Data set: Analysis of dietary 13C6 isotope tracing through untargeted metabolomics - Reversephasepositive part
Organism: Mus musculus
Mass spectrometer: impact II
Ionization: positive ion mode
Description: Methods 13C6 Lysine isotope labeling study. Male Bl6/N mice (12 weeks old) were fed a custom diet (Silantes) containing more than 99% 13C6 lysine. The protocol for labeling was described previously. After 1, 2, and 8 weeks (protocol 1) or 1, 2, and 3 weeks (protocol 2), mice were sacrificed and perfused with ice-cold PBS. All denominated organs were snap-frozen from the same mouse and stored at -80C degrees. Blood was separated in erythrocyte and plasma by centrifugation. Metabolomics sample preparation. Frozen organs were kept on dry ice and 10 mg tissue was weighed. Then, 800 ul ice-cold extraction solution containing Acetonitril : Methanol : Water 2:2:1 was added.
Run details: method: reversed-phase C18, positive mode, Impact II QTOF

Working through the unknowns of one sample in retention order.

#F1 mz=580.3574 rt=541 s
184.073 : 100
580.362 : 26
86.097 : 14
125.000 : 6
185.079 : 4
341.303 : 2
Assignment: Ion C28H55NO9P+, likely [M+H]+ of C28H54NO9P; structure open. Class: Glycerophospholipids.
Peak assignments: m/z 86.097 C5H12N+; m/z 125.000 C2H6O4P+; m/z 184.073 C5H15NO4P+; m/z 580.362 precursor

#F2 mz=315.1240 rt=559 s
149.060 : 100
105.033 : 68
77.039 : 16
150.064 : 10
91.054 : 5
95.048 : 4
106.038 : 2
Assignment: Low-mass fragments fit 91.054 C7H7+, 77.039 C6H5+.

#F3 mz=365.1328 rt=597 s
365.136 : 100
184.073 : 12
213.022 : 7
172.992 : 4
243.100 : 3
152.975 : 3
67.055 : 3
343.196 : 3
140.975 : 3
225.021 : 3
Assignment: Low-mass fragments fit 67.055 C5H7+.

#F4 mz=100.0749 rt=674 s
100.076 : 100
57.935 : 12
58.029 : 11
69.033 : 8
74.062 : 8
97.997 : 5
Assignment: The ion is C5H10NO+. Possibly formed in the source.

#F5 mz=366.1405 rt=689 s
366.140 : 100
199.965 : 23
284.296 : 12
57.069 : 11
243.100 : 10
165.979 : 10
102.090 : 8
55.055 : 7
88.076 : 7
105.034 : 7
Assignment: Low-mass fragments fit 88.076 C4H10NO+, 57.069 C4H9+, 55.055 C4H7+.

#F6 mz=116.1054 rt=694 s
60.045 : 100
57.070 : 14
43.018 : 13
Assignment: Best ion formula, uncertain: C6H14NO+.
Peak assignments: m/z 43.018 C2H3O+ loss of C4H11N; m/z 57.070 C4H9+ loss of C2H5NO; m/z 60.045 C2H6NO+ loss of C4H8
Candidates for C6H13NO [M+H]+, with the chance of each: 0.11 N-(2-Methylpropyl)acetamide, CC(=O)NCC(C)C; 0.89 something else

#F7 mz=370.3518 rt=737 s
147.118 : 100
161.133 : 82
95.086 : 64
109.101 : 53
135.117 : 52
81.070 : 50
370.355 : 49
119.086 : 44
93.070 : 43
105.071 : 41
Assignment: The ion is C27H45+. Class: Steroids and steroid derivatives. The selected precursor is its M+1 isotope peak.

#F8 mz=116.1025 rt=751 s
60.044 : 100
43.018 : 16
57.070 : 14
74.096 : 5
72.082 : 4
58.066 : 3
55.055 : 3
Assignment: No annotation.

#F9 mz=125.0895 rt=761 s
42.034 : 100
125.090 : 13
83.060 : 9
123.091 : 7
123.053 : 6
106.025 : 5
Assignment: Best ion formula, uncertain: C6H10N3+. The selected precursor is its M+1 isotope peak.

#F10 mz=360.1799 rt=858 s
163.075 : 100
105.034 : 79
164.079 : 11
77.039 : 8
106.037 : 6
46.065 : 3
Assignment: [M+NH4]+ of C20H22O5; probably Di(propylene glycol) dibenzoate, CC(COCC(C)OC(=O)c1ccccc1)OC(=O)c1ccccc1 or a near isomer. Class: Benzene and substituted derivatives.
Peak assignments: m/z 77.039 C6H5+; m/z 105.034 C7H5O+; m/z 163.075 C10H11O2+ loss of C10H15NO3
Candidates for C20H22O5 [M+NH4]+, with the chance of each: 0.31 Di(propylene glycol) dibenzoate, CC(COCC(C)OC(=O)c1ccccc1)OC(=O)c1ccccc1; 0.14 2-(2-benzoyloxypropoxy)propyl benzoate, CC(COC(=O)c1ccccc1)OCC(C)OC(=O)c1ccccc1; 0.06 2-(1-benzoyloxypropan-2-yloxy)propyl benzoate, CC(COC(=O)c1ccccc1)OC(C)COC(=O)c1ccccc1; 0.04 3-(3-benzoyloxypropoxy)propyl benzoate, O=C(OCCCOCCCOC(=O)c1ccccc1)c1ccccc1; 0.45 something else

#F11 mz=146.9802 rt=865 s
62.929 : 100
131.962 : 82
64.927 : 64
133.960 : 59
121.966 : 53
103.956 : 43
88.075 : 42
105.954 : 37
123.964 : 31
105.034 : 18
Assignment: Likely inorganic or metal-containing ion.

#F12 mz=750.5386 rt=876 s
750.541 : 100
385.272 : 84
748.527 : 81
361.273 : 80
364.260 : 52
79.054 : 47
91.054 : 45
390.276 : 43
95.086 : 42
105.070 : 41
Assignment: Best ion formula, uncertain: C43H77NO7P+.
Peak assignments: m/z 79.054 C6H7+; m/z 91.054 C7H7+; m/z 95.086 C7H11+; m/z 105.070 C8H9+; m/z 361.273 C23H37O3+; m/z 364.260 C18H39NO4P+; m/z 390.276 C20H41NO4P+; m/z 750.541 precursor

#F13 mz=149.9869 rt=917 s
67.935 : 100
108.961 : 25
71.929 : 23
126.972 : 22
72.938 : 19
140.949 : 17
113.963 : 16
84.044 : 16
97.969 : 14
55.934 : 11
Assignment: Likely inorganic or metal-containing ion.

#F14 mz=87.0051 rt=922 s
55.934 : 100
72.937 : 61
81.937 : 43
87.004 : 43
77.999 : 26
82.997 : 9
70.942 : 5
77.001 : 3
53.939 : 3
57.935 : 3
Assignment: Likely inorganic or metal-containing ion.

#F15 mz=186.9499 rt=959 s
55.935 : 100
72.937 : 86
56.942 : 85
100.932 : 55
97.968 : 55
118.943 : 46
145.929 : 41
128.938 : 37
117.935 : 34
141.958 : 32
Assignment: Likely inorganic or metal-containing ion.

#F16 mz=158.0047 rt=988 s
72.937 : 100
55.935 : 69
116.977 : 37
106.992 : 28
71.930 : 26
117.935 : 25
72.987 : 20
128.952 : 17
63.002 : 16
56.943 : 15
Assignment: Likely inorganic or metal-containing ion.

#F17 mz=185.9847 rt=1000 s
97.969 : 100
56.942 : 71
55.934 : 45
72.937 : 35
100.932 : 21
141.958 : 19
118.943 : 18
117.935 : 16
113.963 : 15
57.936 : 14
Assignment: Likely inorganic or metal-containing ion.

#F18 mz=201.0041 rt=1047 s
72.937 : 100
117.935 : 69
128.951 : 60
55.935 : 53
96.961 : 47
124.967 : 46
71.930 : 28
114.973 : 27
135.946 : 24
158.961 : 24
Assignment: Likely inorganic or metal-containing ion.
